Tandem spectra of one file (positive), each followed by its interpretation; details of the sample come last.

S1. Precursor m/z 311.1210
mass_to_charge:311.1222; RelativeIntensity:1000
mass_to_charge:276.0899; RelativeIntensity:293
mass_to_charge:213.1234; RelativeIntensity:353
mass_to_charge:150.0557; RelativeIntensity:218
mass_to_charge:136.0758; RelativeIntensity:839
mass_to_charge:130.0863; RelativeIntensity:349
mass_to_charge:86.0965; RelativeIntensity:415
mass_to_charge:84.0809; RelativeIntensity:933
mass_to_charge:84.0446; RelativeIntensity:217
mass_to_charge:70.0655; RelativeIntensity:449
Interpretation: Best ion formula, uncertain: C12H20N2NaO6+. Another ion of the same compound would help confirm this. Confidence 0.66. Elutes at 21 s.
Peaks:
70.0655 = C4H8N+
84.0446 = C4H6NO+
84.0809 = C5H10N+
86.0965 = C5H12N+
130.0863 = C6H12NO2+
136.0758 = C8H10NO+
150.0557 = C8H8NO2+
213.1234 = C10H17N2O3+
311.1222 = precursor

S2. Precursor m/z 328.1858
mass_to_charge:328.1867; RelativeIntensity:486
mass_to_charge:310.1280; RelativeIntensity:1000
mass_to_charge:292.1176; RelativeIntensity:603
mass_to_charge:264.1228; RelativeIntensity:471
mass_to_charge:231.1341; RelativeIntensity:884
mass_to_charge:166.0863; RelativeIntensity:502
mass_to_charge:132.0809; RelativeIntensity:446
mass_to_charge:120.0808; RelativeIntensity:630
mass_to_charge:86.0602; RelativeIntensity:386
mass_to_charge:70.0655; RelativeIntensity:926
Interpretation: C15H26N3O5+; most likely C15H25N3O5 as [M+H]+. No structure assigned. Confidence 0.92. Elutes at 27 s.
Peaks:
70.0655 = C4H8N+
86.0602 = C4H8NO+
120.0808 = C8H10N+
132.0809 = C9H10N+
166.0863 = C9H12NO2+
231.1341 = C10H19N2O4+
264.1228 = C14H18NO4+
328.1867 = precursor
Ranked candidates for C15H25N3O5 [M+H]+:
CC(C)C(NC(=O)C1CC(O)CN1C(=O)C1CCCN1)C(=O)O (in silico) (15%)
none of these (85%)

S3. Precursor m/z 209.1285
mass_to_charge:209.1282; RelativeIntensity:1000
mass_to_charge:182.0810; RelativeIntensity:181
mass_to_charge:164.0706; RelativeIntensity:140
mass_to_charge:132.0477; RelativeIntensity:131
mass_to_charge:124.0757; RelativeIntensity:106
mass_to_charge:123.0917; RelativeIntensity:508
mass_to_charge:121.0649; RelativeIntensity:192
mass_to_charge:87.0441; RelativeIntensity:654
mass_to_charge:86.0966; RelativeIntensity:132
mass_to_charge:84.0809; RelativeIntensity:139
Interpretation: Best ion formula, uncertain: C11H17N2O2+. Confidence 0.50. Elutes at 26 s.
Peaks:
84.0809 = C5H10N+
86.0966 = C5H12N+
87.0441 = C4H7O2+
121.0649 = C8H9O+
123.0917 = C7H11N2+
124.0757 = C7H10NO+
164.0706 = C9H10NO2+
209.1282 = precursor

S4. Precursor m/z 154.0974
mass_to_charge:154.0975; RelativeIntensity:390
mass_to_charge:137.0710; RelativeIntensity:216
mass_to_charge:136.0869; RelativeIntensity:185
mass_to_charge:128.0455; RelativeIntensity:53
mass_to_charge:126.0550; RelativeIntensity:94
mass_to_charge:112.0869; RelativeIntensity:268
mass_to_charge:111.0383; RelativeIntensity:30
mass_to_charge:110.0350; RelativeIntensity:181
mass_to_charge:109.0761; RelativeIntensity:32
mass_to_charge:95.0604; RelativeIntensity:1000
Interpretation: [M+H]+ of C7H11N3O, probably N-Acetylhistamine, CC(=O)NCCc1c[nH]cn1. Confidence 0.89. Elutes at 20 s.
Peaks:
95.0604 = C5H7N2+
110.0350 = C4H4N3O+
112.0869 = C5H10N3+
136.0869 = C7H10N3+
137.0710 = C7H9N2O+
154.0975 = precursor
Ranked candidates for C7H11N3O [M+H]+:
N-Acetylhistamine, CC(=O)NCCc1c[nH]cn1 (89%)
none of these (11%)

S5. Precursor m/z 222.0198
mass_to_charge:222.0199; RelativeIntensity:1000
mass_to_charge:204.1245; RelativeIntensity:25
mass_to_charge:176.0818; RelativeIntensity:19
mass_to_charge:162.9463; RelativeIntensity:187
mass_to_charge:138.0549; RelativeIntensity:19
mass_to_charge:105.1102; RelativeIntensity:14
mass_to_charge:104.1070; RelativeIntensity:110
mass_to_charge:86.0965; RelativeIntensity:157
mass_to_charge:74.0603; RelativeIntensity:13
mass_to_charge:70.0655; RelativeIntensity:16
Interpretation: Best ion formula, uncertain: C5H13KNO4S+. The call may need more than this one scan. Confidence 0.67. Elutes at 16 s.
Peaks:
70.0655 = C4H8N+
74.0603 = C3H8NO+
86.0965 = C5H12N+
162.9463 = C2H4KO4S+
222.0199 = precursor
Ranked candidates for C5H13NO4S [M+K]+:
choline sulfate, C[N+](C)(C)CCOS(=O)(=O)[O-] (46%)
none of these (54%)

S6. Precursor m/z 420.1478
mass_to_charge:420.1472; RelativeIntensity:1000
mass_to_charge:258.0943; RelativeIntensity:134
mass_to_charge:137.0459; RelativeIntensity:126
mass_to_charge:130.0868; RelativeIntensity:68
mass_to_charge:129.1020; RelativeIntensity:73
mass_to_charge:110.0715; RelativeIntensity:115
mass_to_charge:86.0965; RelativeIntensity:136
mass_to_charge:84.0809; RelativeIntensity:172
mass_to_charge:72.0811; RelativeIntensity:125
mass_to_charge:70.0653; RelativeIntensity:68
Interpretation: Mass differences fit C6H10O5 to 258.0943. By mass alone: 130.0868 C6H12NO2+, 86.0965 C5H12N+, 84.0809 C5H10N+, 72.0811 C4H10N+, 70.0653 C4H8N+. Elutes at 21 s.

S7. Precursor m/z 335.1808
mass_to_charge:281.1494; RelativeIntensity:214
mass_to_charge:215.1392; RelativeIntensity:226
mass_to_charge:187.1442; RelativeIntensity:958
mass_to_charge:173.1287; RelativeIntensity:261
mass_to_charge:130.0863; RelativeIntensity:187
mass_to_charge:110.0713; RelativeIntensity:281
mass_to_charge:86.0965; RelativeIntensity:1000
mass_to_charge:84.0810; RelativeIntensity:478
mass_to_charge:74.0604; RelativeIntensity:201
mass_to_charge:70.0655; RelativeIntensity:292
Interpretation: Tentative formulas, best first: C14H27N2O7+, score 0.28. Mass differences fit 3 H2O to 281.1494, C6H10O5 to 173.1287. By mass alone: 110.0713 C5H8N3+, 86.0965 C5H12N+, 84.0810 C5H10N+, 74.0604 C3H8NO+, 70.0655 C4H8N+. Elutes at 29 s.

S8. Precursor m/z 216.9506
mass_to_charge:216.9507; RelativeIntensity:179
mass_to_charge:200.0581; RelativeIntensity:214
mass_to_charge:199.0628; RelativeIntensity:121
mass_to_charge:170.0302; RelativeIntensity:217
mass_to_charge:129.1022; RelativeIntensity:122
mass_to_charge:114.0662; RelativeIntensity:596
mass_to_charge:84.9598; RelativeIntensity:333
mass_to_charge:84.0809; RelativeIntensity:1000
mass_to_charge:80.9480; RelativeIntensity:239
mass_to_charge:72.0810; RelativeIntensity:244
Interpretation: No confident match or formula. Elutes at 13 s.
